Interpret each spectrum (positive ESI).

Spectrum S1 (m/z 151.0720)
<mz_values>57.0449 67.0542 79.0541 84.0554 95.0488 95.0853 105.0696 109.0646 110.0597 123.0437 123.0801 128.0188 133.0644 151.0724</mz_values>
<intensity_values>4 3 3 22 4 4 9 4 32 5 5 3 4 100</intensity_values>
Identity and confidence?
Small ions: 110.0597 C6H8NO+, 109.0646 C7H9O+, 95.0853 C7H11+, 95.0488 C6H7O+, 84.0554 C3H6N3+, 79.0541 C6H7+, 67.0542 C5H7+, 57.0449 C2H5N2+. RT 1.2 min.

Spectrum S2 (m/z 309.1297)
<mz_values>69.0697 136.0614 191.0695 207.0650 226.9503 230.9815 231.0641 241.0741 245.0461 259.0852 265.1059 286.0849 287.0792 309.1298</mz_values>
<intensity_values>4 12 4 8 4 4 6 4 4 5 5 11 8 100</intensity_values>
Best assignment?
Ion formula probably C14H22NaO6+. A better scan would help confirm this. RT 1.2 min.

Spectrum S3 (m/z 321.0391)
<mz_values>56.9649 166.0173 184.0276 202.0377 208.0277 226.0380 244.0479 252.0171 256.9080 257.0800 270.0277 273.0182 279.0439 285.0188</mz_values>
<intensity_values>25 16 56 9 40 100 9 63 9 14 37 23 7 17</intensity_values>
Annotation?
Reads as metal adduct ion. Confidence 0.59. RT 1.2 min.

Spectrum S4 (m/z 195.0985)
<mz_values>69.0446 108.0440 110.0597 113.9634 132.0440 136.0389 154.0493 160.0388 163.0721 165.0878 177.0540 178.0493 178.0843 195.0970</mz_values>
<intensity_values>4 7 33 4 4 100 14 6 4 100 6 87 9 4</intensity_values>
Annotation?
Ion formula probably C9H16NaO3+. A better scan would help confirm this. Much of the strong signal is not assigned to this ion. RT 1.2 min.

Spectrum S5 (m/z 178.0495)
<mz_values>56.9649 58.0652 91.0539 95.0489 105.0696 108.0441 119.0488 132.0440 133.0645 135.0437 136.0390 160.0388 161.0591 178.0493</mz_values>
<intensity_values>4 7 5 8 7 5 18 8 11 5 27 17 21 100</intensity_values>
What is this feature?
Likely formula C9H7NO3 ([M+H]+, ion C9H8NO3+). A better scan would help confirm this. Confidence 0.85. RT 1.2 min.
Possible structures for C9H7NO3 [M+H]+ (probability): 0.11 4,6-dihydroxy-1H-quinolin-2-one, O=c1cc(O)c2cc(O)ccc2[nH]1 | 0.89 something else
Annotated peaks: m/z 91.0539 C7H7+ (C2HNO3 lost) | m/z 95.0489 C6H7O+ (C3HNO2 lost) | m/z 108.0441 C6H6NO+ (C3H2O2 lost) | m/z 119.0488 C8H7O+ (CHNO2 lost) | m/z 132.0440 C8H6NO+ (CH2O2 lost) | m/z 135.0437 C8H7O2+ (HNCO lost) | m/z 136.0390 C7H6NO2+ (C2H2O lost) | m/z 160.0388 C9H6NO2+ (H2O lost) | m/z 178.0493 precursor

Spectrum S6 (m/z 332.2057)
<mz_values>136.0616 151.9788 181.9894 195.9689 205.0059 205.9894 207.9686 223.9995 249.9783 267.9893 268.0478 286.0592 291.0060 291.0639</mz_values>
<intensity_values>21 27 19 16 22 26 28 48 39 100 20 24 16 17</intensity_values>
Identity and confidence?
Ion formula probably C16H30NO6+. A better scan would help confirm this. Much of the strong signal is not assigned to this ion. RT 1.2 min.

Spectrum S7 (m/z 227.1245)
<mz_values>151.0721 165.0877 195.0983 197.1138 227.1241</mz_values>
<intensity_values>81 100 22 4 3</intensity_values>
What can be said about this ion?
Candidate ion formulas, none certain: C10H20NaO4+, score 0.13. Losses from the precursor: CH4O to 195.0983. RT 1.3 min.

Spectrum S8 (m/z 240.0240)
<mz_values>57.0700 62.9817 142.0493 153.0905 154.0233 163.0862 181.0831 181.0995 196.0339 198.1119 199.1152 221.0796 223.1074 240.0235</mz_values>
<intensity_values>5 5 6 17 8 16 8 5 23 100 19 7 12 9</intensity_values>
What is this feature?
Losses from the precursor: CO2 to 196.0339. RT 1.3 min.

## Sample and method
Species: Alternaria
MS platform: Q Exactive
Time: 3 weeks
Material: fungal culture extract
Extract: ethyl acetate
Method: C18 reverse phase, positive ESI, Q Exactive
Project: Chemical and Genetic Fungal Diversity
